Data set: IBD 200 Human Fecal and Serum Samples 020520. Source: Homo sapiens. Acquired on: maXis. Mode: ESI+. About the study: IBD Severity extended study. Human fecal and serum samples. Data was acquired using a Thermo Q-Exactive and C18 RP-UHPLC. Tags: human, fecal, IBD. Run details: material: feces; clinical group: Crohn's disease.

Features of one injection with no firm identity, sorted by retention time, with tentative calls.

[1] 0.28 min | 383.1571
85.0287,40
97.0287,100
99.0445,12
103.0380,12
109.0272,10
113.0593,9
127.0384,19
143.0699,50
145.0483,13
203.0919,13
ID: Likely formula C15H26O11 ([M+H]+, ion C15H27O11+). Estimated probability 0.72.
Peak assignments: 203.0919: C9H15O5+ | 143.0699: C7H11O3+ | 127.0384: C6H7O3+ | 113.0593: C6H9O2+ | 103.0380: C4H7O3+ | 99.0445: C5H7O2+ | 97.0287: C5H5O2+ | 85.0287: C4H5O2+

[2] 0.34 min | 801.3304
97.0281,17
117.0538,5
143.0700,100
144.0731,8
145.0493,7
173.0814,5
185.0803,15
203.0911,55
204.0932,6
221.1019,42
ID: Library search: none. Formula: undetermined. By mass alone: 145.0493 C6H9O4+, 143.0700 C7H11O3+, 97.0281 C5H5O2+.

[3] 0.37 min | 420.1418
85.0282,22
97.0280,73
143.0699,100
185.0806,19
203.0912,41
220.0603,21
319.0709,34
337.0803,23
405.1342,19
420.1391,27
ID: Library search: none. Formula: undetermined. By mass alone: 143.0699 C7H11O3+, 97.0280 C5H5O2+, 85.0282 C4H5O2+.

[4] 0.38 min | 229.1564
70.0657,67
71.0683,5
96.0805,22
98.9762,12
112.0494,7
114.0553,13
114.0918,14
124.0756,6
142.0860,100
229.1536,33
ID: Tentatively Tmap, CC(C(=O)N1CCCC1C(=O)[O-])[N+](C)(C)C (C11H21N2O3, [M]+). Estimated probability 0.60.
Peak assignments: 229.1536: precursor | 142.0860: C7H12NO2+ (C4H9NO lost) | 124.0756: C7H10NO+ | 114.0918: C6H12NO+ | 114.0553: C5H8NO2+ | 96.0805: C6H10N+ | 70.0657: C4H8N+
Candidates for C11H20N2O3 [M]+, with the chance of each: Tmap, CC(C(=O)N1CCCC1C(=O)[O-])[N+](C)(C)C, p=60% | something else, p=40%

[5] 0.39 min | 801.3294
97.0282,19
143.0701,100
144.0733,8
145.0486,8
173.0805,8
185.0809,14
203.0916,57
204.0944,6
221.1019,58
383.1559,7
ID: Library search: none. Formula: undetermined. By mass alone: 173.0805 C8H13O4+, 143.0701 C7H11O3+, 97.0282 C5H5O2+.

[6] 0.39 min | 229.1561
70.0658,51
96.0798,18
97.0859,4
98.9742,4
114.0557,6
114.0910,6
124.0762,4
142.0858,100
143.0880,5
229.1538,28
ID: Tentatively Tmap, CC(C(=O)N1CCCC1C(=O)[O-])[N+](C)(C)C (C11H21N2O3, [M]+). Estimated probability 0.61.
Peak assignments: 229.1538: precursor | 142.0858: C7H12NO2+ (C4H9NO lost) | 114.0910: C6H12NO+ | 114.0557: C5H8NO2+ | 96.0798: C6H10N+ | 70.0658: C4H8N+
Candidates for C11H20N2O3 [M]+, with the chance of each: Tmap, CC(C(=O)N1CCCC1C(=O)[O-])[N+](C)(C)C, p=61% | something else, p=39%

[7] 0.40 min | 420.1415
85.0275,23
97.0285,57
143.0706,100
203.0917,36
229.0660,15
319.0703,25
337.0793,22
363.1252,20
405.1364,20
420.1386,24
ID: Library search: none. Formula: undetermined. By mass alone: 97.0285 C5H5O2+.

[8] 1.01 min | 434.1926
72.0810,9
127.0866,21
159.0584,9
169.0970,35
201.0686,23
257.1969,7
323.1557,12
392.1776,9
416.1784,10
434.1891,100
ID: Likely formula C17H31N5O4S2 ([M+H]+, ion C17H32N5O4S2+). Class: Carboxylic acids and derivatives. Estimated probability 0.86.
Peak assignments: 434.1891: precursor | 416.1784: C17H30N5O3S2+ (H2O lost) | 392.1776: C15H30N5O3S2+ (C2H2O lost) | 323.1557: C12H27N4O2S2+ | 257.1969: C12H25N4O2+ | 169.0970: C8H13N2O2+ | 159.0584: C6H11N2OS+ | 127.0866: C6H11N2O+ | 72.0810: C4H10N+

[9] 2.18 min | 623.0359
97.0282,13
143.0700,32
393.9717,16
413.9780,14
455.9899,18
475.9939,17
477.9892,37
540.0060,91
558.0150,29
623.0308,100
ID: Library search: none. Formula: undetermined. By mass alone: 143.0700 C7H11O3+, 97.0282 C5H5O2+.

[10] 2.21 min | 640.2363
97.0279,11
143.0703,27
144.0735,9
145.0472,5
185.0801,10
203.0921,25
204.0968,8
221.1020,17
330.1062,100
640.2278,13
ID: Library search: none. Formula: undetermined. By mass alone: 143.0703 C7H11O3+, 97.0279 C5H5O2+.

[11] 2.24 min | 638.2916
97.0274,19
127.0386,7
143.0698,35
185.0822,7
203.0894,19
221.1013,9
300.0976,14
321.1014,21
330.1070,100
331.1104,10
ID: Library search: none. Formula: undetermined. By mass alone: 143.0698 C7H11O3+, 127.0386 C6H7O3+.

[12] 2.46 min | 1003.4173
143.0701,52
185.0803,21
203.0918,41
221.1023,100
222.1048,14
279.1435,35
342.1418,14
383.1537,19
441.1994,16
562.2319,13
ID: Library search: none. Formula: undetermined. By mass alone: 143.0701 C7H11O3+.

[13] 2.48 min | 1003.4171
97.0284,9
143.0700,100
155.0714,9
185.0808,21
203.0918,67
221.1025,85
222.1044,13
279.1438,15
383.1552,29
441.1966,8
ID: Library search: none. Formula: undetermined. By mass alone: 143.0700 C7H11O3+, 97.0284 C5H5O2+.

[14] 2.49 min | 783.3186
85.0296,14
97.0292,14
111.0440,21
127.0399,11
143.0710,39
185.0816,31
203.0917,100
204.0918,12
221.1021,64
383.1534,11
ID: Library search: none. Formula: undetermined. By mass alone: 111.0440 C6H7O2+.

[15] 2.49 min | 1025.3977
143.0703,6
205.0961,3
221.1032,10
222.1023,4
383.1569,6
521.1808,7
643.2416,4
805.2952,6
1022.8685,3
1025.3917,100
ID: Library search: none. Formula: undetermined. By mass alone: 143.0703 C7H11O3+.

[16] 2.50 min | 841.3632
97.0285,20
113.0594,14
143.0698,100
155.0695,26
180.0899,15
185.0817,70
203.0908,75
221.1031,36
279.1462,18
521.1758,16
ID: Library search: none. Formula: undetermined. By mass alone: 143.0698 C7H11O3+, 113.0594 C6H9O2+, 97.0285 C5H5O2+.

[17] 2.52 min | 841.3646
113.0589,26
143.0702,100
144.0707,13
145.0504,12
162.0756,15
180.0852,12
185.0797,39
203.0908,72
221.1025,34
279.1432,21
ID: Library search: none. Formula: undetermined. By mass alone: 162.0756 C6H12NO4+, 145.0504 C7H5N4+, 143.0702 C7H11O3+.

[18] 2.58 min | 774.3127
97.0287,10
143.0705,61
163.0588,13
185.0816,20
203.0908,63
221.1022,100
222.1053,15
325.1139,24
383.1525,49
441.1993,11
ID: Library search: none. Formula: undetermined. By mass alone: 143.0705 C7H11O3+, 97.0287 C5H5O2+.

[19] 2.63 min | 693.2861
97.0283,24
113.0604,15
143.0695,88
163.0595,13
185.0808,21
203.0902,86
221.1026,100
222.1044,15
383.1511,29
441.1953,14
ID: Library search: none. Formula: undetermined. By mass alone: 97.0283 C5H5O2+.

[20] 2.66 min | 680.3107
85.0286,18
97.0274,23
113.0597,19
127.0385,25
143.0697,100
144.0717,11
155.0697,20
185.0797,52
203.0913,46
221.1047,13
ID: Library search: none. Formula: undetermined. By mass alone: 155.0697 C8H11O3+, 143.0697 C7H11O3+, 127.0385 C6H7O3+, 113.0597 C6H9O2+, 85.0286 C4H5O2+.

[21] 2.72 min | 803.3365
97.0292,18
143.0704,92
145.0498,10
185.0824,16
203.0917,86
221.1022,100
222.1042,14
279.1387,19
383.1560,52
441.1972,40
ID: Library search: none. Formula: undetermined. By mass alone: 145.0498 C6H9O4+, 143.0704 C7H11O3+.

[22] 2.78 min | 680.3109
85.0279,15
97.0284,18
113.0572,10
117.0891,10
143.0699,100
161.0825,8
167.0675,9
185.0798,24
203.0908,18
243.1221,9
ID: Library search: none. Formula: undetermined. By mass alone: 143.0699 C7H11O3+, 97.0284 C5H5O2+, 85.0279 C4H5O2+.

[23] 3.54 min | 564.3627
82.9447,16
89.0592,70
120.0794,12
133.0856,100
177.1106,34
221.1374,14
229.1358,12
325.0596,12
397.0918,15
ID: Tentatively dodecaethylene glycol, OCCOCCOCCOCCOCCOCCOCCOCCOCCOCCOCCOCCO (C24H50O13, [M+NH4]+). This scan alone may not settle the call. Estimated probability 0.68.
Peak assignments: 221.1374: C10H21O5+ | 133.0856: C6H13O3+ | 89.0592: C4H9O2+
Candidates for C24H50O13 [M+NH4]+, with the chance of each: dodecaethylene glycol, OCCOCCOCCOCCOCCOCCOCCOCCOCCOCCOCCOCCO, p=68% | something else, p=32%

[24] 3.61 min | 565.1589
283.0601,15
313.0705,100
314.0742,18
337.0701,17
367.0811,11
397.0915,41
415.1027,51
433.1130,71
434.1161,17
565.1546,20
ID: [M+H]+ of C26H28O14; a weak lead is O=c1cc(-c2ccc(O)cc2)oc2c(C3OC(CO)C(O)C(O)C3OC3OC(CO)C(O)C3O)c(O)cc(O)c12 or something close to it. Estimated probability 0.52.
Peak assignments: 565.1546: precursor | 433.1130: C21H21O10+ | 415.1027: C21H19O9+ | 397.0915: C21H17O8+ | 367.0811: C20H15O7+ | 337.0701: C19H13O6+ | 313.0705: C17H13O6+ | 283.0601: C16H11O5+
Candidates for C26H28O14 [M+H]+, with the chance of each: Isovitexin 2''-O-arabinoside, O=c1cc(-c2ccc(O)cc2)oc2cc(O)c(C3OC(CO)C(O)C(O)C3OC3OCC(O)C(O)C3O)c(O)c12, p=10% | O=c1cc(-c2ccc(O)cc2)oc2c(C3OC(CO)C(O)C(O)C3OC3OCC(O)C(O)C3O)c(O)cc(O)c12, p=6% | O=c1cc(-c2ccc(O)cc2)oc2c(C3OC(CO)C(O)C(O)C3OC3OC(CO)C(O)C3O)c(O)cc(O)c12, p=4% | something else, p=80%

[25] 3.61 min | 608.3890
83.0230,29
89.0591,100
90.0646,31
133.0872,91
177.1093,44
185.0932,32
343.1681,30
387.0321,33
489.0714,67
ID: Likely HO-PEG13-OH, OCCOCCOCCOCCOCCOCCOCCOCCOCCOCCOCCOCCOCCO (C26H54O14, [M+NH4]+).

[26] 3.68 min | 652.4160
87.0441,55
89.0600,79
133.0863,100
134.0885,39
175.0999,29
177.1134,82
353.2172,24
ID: Likely HO-PEG14-OH, OCCOCCOCCOCCOCCOCCOCCOCCOCCOCCOCCOCCOCCOCCO (C28H58O15, [M+NH4]+). Estimated probability 0.83.
Peak assignments: 353.2172: C16H33O8+ from *CCOCCOCCOCCOCCOCCOCCOCCO | 133.0863: C6H13O3+ from *CCOCCOCCO | 89.0600: C4H9O2+ from *CCOCCO | 87.0441: C4H7O2+
Candidates for C28H58O15 [M+NH4]+, with the chance of each: HO-PEG14-OH, OCCOCCOCCOCCOCCOCCOCCOCCOCCOCCOCCOCCOCCOCCO, p=83% | something else, p=17%

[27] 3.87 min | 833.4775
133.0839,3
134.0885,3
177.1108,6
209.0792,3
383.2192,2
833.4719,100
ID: Best ion formula, uncertain: C36H74NaO19+. This ion alone may not settle the call.

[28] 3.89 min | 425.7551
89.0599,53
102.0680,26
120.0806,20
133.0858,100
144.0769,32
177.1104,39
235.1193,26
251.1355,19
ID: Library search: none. Formula: undetermined. By mass alone: 144.0769 C5H10N3O2+, 133.0858 C6H13O3+, 120.0806 C8H10N+, 89.0599 C4H9O2+. Possible markers: 133.0858 (polyethylene glycol unit), 120.0806 (phenylalanine immonium), 89.0599 (polyethylene glycol unit).

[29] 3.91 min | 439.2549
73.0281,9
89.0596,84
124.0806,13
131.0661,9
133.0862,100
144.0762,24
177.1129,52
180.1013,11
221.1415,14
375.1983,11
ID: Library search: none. Formula: undetermined. By mass alone: 144.0762 C5H10N3O2+, 133.0862 C6H13O3+, 89.0596 C4H9O2+, 73.0281 C3H5O2+. Possible markers: 133.0862 (polyethylene glycol unit), 89.0596 (polyethylene glycol unit).

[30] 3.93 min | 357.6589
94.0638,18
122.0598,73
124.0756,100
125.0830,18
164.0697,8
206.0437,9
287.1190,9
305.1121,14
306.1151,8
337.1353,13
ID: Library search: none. Formula: undetermined. By mass alone: 124.0756 C7H10NO+, 122.0598 C7H8NO+.
